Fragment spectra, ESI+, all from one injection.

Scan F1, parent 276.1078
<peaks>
(70.0652, 4)
(72.0812, 3)
(84.0447, 10) (C4H6NO+)
(84.0810, 9) (C5H10N+)
(86.0966, 7) (C5H12N+)
(87.0442, 4) (C4H7O2+)
(96.0447, 6) (C5H6NO+)
(98.0602, 7) (C5H8NO+)
(98.0957, 4)
(101.0597, 8) (C5H9O2+)
(112.0757, 12) (C6H10NO+)
(126.0549, 25) (C6H8NO2+)
(130.0864, 15) (C6H12NO2+)
(138.0551, 100) (C7H8NO2+)
(139.0586, 5)
(140.0713, 4)
(144.0657, 28) (C6H10NO3+)
(144.1014, 6) (C7H14NO2+)
(159.0278, 4)
(160.0970, 6) (C7H14NO3+)
(168.0655, 17) (C8H10NO3+)
(186.0765, 8) (C8H12NO4+)
(212.1276, 4)
(216.1226, 5)
(218.1393, 4)
(230.1389, 9)
(258.1339, 11)
(259.1081, 4)
</peaks>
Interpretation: [M+H-H2O]+ of C11H19NO8, probably N-Acetylmuramic Acid, CC(=O)NC1C(O)OC(CO)C(O)C1OC(C)C(=O)O. Likely class: Organooxygen compounds. Retention time: 30 s.
Ranked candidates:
- N-Acetylmuramic Acid, CC(=O)NC1C(O)OC(CO)C(O)C1OC(C)C(=O)O as [M+H-H2O]+: 70%
- CC(O)=NC1C2OCC(O2)C(O)C1OC(C)C(=O)O as [M+H]+: 13%
- something else: 17%

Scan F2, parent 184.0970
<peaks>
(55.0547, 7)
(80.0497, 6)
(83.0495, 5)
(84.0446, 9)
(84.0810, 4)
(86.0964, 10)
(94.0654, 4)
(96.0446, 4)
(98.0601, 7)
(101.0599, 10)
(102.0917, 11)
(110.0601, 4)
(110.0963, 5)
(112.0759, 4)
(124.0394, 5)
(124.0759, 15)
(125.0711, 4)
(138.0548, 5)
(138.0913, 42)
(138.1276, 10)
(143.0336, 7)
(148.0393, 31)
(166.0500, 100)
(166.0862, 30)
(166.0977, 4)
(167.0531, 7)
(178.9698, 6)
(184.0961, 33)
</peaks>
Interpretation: The ion is C9H14NO3+. Retention time: 32 s.

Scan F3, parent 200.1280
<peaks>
(69.0703, 3) (C5H9+)
(70.0656, 15) (C4H8N+)
(72.0811, 5) (C4H10N+)
(82.0652, 4) (C5H8N+)
(84.0447, 3) (C4H6NO+)
(84.0809, 7) (C5H10N+)
(85.0285, 4) (C4H5O2+)
(86.0602, 6) (C4H8NO+)
(86.0965, 5) (C5H12N+)
(87.0441, 6) (C4H7O2+)
(98.0600, 4) (C5H8NO+)
(98.0967, 21) (C6H12N+)
(116.0707, 6) (C5H10NO2+)
(126.0550, 3) (C6H8NO2+)
(128.0708, 12) (C6H10NO2+)
(128.1071, 8) (C7H14NO+)
(136.0757, 4) (C8H10NO+)
(140.0710, 4) (C7H10NO2+)
(140.1072, 7) (C8H14NO+)
(142.0864, 20) (C7H12NO2+)
(154.0865, 10) (C8H12NO2+)
(154.0976, 4)
(154.1230, 9) (C9H16NO+)
(181.0970, 4)
(182.0452, 17)
(182.0789, 6)
(182.1167, 8)
(200.1282, 100) (C10H18NO3+ (precursor))
</peaks>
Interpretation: C10H18NO3+; most likely C10H17NO3 as [M+H]+. No structure assigned. Retention time: 24 s.

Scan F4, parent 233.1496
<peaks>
(56.0501, 8) (C3H6N+)
(56.0822, 3)
(58.0656, 4)
(67.9739, 3)
(70.0655, 3)
(74.0604, 100) (C3H8NO+)
(84.0445, 4)
(84.0809, 4)
(84.9599, 4)
(86.0967, 22) (C5H12N+)
(88.9532, 4)
(89.1046, 4)
(95.0602, 4)
(101.0708, 6) (C4H9N2O+)
(132.1019, 28) (C6H14NO2+)
(143.1179, 4) (C7H15N2O+)
(160.0975, 4) (C7H14NO3+)
(187.0868, 8)
(187.1440, 26) (C9H19N2O2+)
(215.1437, 4)
(233.1503, 11) (C10H21N2O4+ (precursor))
</peaks>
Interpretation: C10H21N2O4+; most likely C10H20N2O4 as [M+H]+. No structure assigned. Likely class: Carboxylic acids and derivatives. Retention time: 33 s.
Ranked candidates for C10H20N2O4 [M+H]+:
- Threonylleucine, CC(C)CC(NC(=O)C(N)C(C)O)C(=O)O: 30%
- Thr-Ile, CCC(C)C(NC(=O)C(N)C(C)O)C(=O)O: 10%
- something else: 60%

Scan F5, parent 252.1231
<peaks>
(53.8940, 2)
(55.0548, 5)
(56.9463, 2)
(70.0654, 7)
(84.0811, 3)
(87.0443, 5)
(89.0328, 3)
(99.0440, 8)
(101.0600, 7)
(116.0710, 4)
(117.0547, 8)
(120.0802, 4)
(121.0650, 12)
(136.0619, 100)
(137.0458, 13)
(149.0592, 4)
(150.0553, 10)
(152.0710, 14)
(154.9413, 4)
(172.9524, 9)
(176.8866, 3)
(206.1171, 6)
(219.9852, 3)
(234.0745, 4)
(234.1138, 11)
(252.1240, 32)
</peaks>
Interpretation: The ion is C13H18NO4+. This scan alone may not settle the call. Retention time: 31 s.

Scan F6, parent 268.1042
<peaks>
(57.0341, 1)
(85.0286, 1)
(101.0598, 1)
(110.0714, 1)
(136.0619, 100) (C5H6N5+ protonated adenine)
(137.0465, 2)
(137.0666, 2)
(150.0551, 21) (C8H8NO2+)
(151.0588, 4)
(152.0571, 3)
(153.0413, 1)
(268.1026, 11) (C10H14N5O4+ (precursor))
</peaks>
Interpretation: [M+H]+ of C10H13N5O4, probably Adenosine, Nc1ncnc2c1ncn2C1OC(CO)C(O)C1O. Likely class: Purine nucleosides. Retention time: 23 s.
Ranked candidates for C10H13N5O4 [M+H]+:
- Adenosine, Nc1ncnc2c1ncn2C1OC(CO)C(O)C1O: 76%
- something else: 24%

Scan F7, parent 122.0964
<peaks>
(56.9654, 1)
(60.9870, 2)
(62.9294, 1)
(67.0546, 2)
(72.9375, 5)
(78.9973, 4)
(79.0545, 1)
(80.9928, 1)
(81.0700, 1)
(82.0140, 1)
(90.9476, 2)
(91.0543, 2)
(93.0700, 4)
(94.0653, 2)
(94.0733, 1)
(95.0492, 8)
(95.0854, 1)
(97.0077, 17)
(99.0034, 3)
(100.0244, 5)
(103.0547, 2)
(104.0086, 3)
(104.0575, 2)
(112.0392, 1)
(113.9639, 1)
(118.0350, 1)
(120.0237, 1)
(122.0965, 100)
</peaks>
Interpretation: Tentative composition C8H12N+. This scan alone may not settle the call. Retention time: 27 s.

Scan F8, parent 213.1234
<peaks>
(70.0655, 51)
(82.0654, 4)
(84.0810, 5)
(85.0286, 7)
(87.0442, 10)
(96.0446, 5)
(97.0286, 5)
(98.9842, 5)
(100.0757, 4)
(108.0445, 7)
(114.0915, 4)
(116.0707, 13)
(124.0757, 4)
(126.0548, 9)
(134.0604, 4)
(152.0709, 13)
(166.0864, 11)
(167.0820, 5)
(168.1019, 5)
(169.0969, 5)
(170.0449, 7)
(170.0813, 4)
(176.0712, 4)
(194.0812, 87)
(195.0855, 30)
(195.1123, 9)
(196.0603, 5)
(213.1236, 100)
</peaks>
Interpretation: The ion is C10H17N2O3+. Retention time: 22 s.

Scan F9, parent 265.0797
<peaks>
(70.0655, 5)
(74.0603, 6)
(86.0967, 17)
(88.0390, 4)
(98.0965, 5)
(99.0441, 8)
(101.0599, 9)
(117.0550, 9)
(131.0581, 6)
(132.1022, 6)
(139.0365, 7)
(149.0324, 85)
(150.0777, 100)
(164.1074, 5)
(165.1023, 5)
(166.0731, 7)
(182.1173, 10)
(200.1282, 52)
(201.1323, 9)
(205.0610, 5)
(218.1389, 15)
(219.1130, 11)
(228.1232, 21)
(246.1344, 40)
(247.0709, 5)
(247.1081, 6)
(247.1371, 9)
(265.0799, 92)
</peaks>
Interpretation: The ion is C10H14N2NaO5+. Retention time: 29 s.

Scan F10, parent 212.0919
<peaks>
(55.0548, 2)
(70.0655, 8) (C4H8N+)
(85.0286, 2)
(87.0443, 13) (C4H7O2+)
(96.0442, 4) (C5H6NO+)
(101.0599, 4)
(108.0445, 6) (C6H6NO+)
(112.0392, 4) (C5H6NO2+)
(116.0706, 2)
(124.0755, 2)
(125.0713, 2)
(126.0550, 11) (C6H8NO2+)
(134.0600, 4)
(150.0547, 2)
(152.0708, 17) (C8H10NO2+)
(153.0745, 2)
(166.0861, 13) (C9H12NO2+)
(166.0982, 2)
(168.0651, 3)
(176.0699, 7) (C10H10NO2+)
(188.9246, 3)
(193.0972, 2)
(193.9306, 5)
(194.0439, 2)
(194.0808, 100) (C10H12NO3+)
(195.0862, 5)
(195.1129, 3)
(212.0914, 76) (C10H14NO4+ (precursor))
</peaks>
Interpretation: C10H14NO4+; most likely C10H13NO4 as [M+H]+. No structure assigned. Retention time: 24 s.
Ranked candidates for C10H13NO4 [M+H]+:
- 4-[2-formyl-5-(hydroxymethyl)pyrrol-1-yl]butanoic acid, O=Cc1ccc(CO)n1CCCC(=O)O: 31%
- something else: 69%

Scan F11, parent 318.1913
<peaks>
(81.0338, 10) (C5H5O+)
(83.0491, 6) (C5H7O+)
(84.0812, 6) (C5H10N+)
(86.0967, 26) (C5H12N+)
(101.0597, 9) (C5H9O2+)
(118.0865, 6) (C5H12NO2+)
(130.0863, 5) (C6H12NO2+)
(136.0615, 7) (C4H10NO4+)
(141.0058, 6) (C5H3NO4+•)
(142.0865, 11) (C7H12NO2+)
(143.1182, 18)
(148.0609, 11) (C5H10NO4+)
(184.0966, 6) (C9H14NO3+)
(201.1226, 6)
(282.1704, 8) (C15H24NO4+)
(300.1806, 19) (C15H26NO5+)
(318.1914, 100) (C15H28NO6+ (precursor))
</peaks>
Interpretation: Tentative composition C15H28NO6+. Retention time: 32 s.

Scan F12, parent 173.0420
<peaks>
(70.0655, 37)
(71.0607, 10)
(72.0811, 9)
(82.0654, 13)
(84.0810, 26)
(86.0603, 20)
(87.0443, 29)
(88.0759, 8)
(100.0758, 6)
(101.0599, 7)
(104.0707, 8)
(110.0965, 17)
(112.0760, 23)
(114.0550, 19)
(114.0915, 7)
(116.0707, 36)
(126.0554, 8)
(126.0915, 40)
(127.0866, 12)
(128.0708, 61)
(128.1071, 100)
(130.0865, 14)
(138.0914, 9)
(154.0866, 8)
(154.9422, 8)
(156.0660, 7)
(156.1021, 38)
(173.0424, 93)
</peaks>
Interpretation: Fragments with one fitting formula: 101.0599 C5H9O2+, 87.0443 C4H7O2+. Retention time: 21 s.

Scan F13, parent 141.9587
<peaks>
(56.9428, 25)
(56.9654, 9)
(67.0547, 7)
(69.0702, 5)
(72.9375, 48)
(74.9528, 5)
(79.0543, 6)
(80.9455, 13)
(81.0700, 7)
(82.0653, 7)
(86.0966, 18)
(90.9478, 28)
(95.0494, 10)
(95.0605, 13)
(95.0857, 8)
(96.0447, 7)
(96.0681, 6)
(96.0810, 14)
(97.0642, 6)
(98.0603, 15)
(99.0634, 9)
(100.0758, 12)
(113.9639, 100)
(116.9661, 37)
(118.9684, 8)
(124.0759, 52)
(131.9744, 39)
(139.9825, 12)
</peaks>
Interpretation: Likely iron adduct ion: FeC3H4NO2+. Retention time: 33 s.

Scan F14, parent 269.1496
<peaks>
(55.0548, 8) (C4H7+)
(69.0452, 14) (C3H5N2+)
(70.0655, 7) (C4H8N+)
(72.0811, 3) (C4H10N+)
(83.0492, 5) (C5H7O+)
(84.0810, 4) (C5H10N+)
(86.0603, 2) (C4H8NO+)
(87.0442, 5) (C4H7O2+)
(98.0600, 13) (C5H8NO+)
(101.0598, 15) (C5H9O2+)
(110.0713, 4)
(116.0707, 22) (C5H10NO2+)
(121.0652, 12) (C8H9O+)
(134.0602, 3) (C8H8NO+)
(136.0619, 40)
(137.0654, 5)
(152.0577, 4)
(152.0705, 8) (C8H10NO2+)
(153.0410, 3)
(156.0766, 2)
(166.0499, 2) (C8H8NO3+)
(168.0657, 6) (C8H10NO3+)
(169.0972, 21) (C8H13N2O2+)
(222.1111, 2)
(251.1038, 5)
(251.1403, 3) (C13H19N2O3+)
(252.1235, 7) (C13H18NO4+)
(269.1498, 100) (C13H21N2O4+ (precursor))
</peaks>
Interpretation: Tentative composition C13H21N2O4+. This scan alone may not settle the call. Retention time: 29 s.

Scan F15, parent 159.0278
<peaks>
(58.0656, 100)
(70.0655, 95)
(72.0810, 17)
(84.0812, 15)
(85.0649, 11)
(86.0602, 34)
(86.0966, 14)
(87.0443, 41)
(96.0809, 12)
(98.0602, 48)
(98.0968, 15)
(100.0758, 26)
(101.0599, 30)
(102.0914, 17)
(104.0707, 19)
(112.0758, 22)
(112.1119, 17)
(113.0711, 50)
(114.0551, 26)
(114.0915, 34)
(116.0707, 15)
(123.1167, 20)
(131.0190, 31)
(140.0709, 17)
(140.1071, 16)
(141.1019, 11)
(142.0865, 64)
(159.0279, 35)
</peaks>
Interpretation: The ion is C5H4N4NaO+. Another ion of the same compound would help confirm this. Much of the strong signal is not assigned to this ion. Retention time: 22 s.

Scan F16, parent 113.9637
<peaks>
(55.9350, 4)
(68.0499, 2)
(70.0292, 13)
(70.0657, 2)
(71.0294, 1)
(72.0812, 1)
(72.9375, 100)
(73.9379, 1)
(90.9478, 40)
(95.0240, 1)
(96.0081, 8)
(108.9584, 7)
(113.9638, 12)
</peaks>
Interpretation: Likely iron adduct ion: FeC2H4NO+. Retention time: 25 s.

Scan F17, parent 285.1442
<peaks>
(55.0547, 5) (C4H7+)
(60.0746, 4)
(70.0655, 13) (C4H8N+)
(72.0809, 6) (C4H10N+)
(81.0337, 6) (C5H5O+)
(82.0653, 5) (C5H8N+)
(84.0812, 8) (C5H10N+)
(87.0443, 10) (C4H7O2+)
(98.0601, 7) (C5H8NO+)
(101.0599, 7) (C5H9O2+)
(112.0758, 10) (C6H10NO+)
(116.0708, 18) (C5H10NO2+)
(118.0865, 7) (C5H12NO2+)
(128.0709, 14) (C6H10NO2+)
(140.0706, 9) (C7H10NO2+)
(142.0865, 17) (C7H12NO2+)
(152.0567, 13)
(152.0693, 9)
(164.1085, 6)
(164.9209, 23)
(167.0825, 8) (C8H11N2O2+)
(221.1307, 7)
(239.1389, 9) (C12H19N2O3+)
(267.1344, 16) (C13H19N2O4+)
(280.1560, 6)
(285.1451, 100) (C13H21N2O5+ (precursor))
</peaks>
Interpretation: Tentative composition C13H21N2O5+. This scan alone may not settle the call. Retention time: 26 s.

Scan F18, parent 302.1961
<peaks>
(54.0527, 3)
(55.0546, 7) (C4H7+)
(70.0654, 8) (C4H8N+)
(72.0811, 6) (C4H10N+)
(74.0605, 4) (C3H8NO+)
(84.0809, 8) (C5H10N+ tetrahydropyridinium (piperidine type))
(85.0651, 5) (C5H9O+)
(94.8903, 4)
(112.0762, 6) (C6H10NO+)
(123.1168, 7) (C9H15+)
(136.0623, 5)
(138.0915, 4) (C8H12NO+)
(145.0495, 18) (C6H9O4+ from *CCOC(=O)CCC(=O)O)
(162.0761, 25) (C6H12NO4+)
(171.1065, 5)
(186.1128, 5) (C9H16NO3+)
(202.1074, 88) (C9H16NO4+)
(216.2405, 4)
(226.0553, 5)
(274.1234, 7)
(284.1288, 4)
(302.1961, 100) (C15H28NO5+ (precursor))
</peaks>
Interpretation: [M+H]+ of C15H27NO5, probably CC1(C)CC(O)CC(C)(C)N1CCOC(=O)CCC(=O)O. Retention time: 31 s.
Ranked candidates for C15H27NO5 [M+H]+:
- CC1(C)CC(O)CC(C)(C)N1CCOC(=O)CCC(=O)O: 70%
- something else: 30%

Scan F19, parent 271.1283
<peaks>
(68.0500, 6) (C4H6N+)
(70.0655, 11) (C4H8N+)
(81.0337, 3) (C5H5O+)
(84.0810, 6) (C5H10N+)
(86.0965, 4) (C5H12N+)
(87.0443, 5) (C4H7O2+)
(101.0598, 6) (C5H9O2+)
(116.0708, 7) (C5H10NO2+)
(121.0649, 34) (C8H9O+)
(122.0602, 3) (C7H8NO+)
(122.0692, 5)
(125.0714, 3) (C6H9N2O+)
(128.0706, 9) (C6H10NO2+)
(132.0656, 6) (C5H10NO3+)
(136.0625, 3)
(142.0866, 3) (C7H12NO2+)
(152.0701, 4) (C8H10NO2+)
(166.0857, 4) (C9H12NO2+)
(168.0660, 4) (C8H10NO3+)
(170.0813, 4) (C8H12NO3+)
(182.0807, 3) (C9H12NO3+)
(193.0975, 3) (C10H13N2O2+)
(209.1284, 5) (C11H17N2O2+)
(211.1079, 3) (C10H15N2O3+)
(225.1245, 5) (C11H17N2O3+)
(252.1233, 19)
(253.1231, 16)
(271.1292, 100) (C12H19N2O5+ (precursor))
</peaks>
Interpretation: Tentative composition C12H19N2O5+. Retention time: 25 s.

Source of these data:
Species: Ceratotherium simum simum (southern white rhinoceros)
MS platform: Q Exactive
Setting: zoo
Latitude and longitude as deposited: 32.88 N, 117.23 W
Material: feces
Extract: methanol-water (1:1)
Sex: female
Health: healthy
Method: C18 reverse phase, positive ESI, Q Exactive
Data set: SD Zoo - Rhino fecal samples 2019
